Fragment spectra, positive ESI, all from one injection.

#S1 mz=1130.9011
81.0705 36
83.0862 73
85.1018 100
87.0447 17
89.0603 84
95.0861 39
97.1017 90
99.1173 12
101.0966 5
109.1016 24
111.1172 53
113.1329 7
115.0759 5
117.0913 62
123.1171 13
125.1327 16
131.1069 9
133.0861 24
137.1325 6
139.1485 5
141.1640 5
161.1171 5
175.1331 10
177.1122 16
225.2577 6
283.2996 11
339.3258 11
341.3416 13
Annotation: By mass alone: 141.1640 C10H21+, 137.1325 C10H17+, 133.0861 C6H13O3+, 131.1069 C7H15O2+, 125.1327 C9H17+, 123.1171 C9H15+, 117.0913 C6H13O2+, 113.1329 C8H17+, 111.1172 C8H15+, 109.1016 C8H13+, 99.1173 C7H15+, 97.1017 C7H13+, 95.0861 C7H11+, 89.0603 C4H9O2+, 87.0447 C4H7O2+, 85.1018 C6H13+, 83.0862 C6H11+, 81.0705 C6H9+. Possible markers: 133.0861 (polyethylene glycol unit), 89.0603 (polyethylene glycol unit). Formula: undetermined. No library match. Elutes at 739 s.

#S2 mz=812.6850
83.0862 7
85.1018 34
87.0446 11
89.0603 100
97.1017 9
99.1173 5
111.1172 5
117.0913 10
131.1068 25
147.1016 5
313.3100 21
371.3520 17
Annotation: Best ion formula, uncertain: C44H94NO11+. Elutes at 739 s.
Peaks: 371.3520: C23H47O3+; 313.3100: C20H41O2+; 147.1016: C7H15O3+; 131.1068: C7H15O2+; 117.0913: C6H13O2+; 111.1172: C8H15+; 99.1173: C7H15+; 97.1017: C7H13+; 87.0446: C4H7O2+; 85.1018: C6H13+; 83.0862: C6H11+

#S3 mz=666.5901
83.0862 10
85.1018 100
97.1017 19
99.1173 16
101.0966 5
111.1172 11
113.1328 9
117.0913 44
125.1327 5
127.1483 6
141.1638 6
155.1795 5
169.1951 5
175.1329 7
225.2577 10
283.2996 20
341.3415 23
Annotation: By mass alone: 155.1795 C11H23+, 141.1638 C10H21+, 127.1483 C9H19+, 125.1327 C9H17+, 117.0913 C6H13O2+, 113.1328 C8H17+, 111.1172 C8H15+, 99.1173 C7H15+, 97.1017 C7H13+, 85.1018 C6H13+, 83.0862 C6H11+. Formula: undetermined. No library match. Elutes at 739 s.

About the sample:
Species: Mus musculus
Mass spectrometer: Q Exactive
Preparation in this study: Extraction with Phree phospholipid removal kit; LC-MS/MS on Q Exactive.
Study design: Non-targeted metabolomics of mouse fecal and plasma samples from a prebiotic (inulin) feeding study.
Run details: material: feces; treatment: inulin prebiotic; extract: Phree phospholipid removal kit
Data set: Plasma and Fecal Samples
Accession: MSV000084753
